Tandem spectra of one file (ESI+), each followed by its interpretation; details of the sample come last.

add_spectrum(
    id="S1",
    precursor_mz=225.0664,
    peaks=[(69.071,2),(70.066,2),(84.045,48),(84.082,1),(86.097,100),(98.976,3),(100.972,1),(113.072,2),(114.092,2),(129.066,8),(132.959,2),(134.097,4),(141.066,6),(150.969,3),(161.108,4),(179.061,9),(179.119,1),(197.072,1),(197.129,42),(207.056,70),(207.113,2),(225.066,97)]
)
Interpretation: Ion formula C13H9N2O2+; adduct and structure open. RT = 4.4 min

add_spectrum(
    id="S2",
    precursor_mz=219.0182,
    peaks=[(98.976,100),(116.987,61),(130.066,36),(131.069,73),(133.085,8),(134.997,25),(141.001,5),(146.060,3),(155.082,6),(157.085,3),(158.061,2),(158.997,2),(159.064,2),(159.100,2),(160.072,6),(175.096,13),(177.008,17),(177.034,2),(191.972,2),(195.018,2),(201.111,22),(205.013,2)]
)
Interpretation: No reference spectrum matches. Formula: undetermined. Precursor loses C2H2O to 177.008. RT = 4.4 min

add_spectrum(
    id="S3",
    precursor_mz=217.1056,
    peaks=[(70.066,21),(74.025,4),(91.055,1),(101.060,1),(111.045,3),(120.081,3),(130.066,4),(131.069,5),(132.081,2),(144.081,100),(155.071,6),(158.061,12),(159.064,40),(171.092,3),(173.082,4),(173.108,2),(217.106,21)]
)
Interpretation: Ion C13H14NO2+, likely [M+H]+ of C13H13NO2; structure open. What was isolated is the M+1 isotope of that ion. Estimated probability 0.91. RT = 4.4 min

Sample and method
Source: Pseudomonas plecoglossicida
Mass spectrometer: Q Exactive
Preparation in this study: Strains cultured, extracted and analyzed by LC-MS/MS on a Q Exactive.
Strain: YNA158
Data set: Tiny Earth JGI strains Batch 1
Tags: Tiny Earth, JGI, Antibiotic Discovery
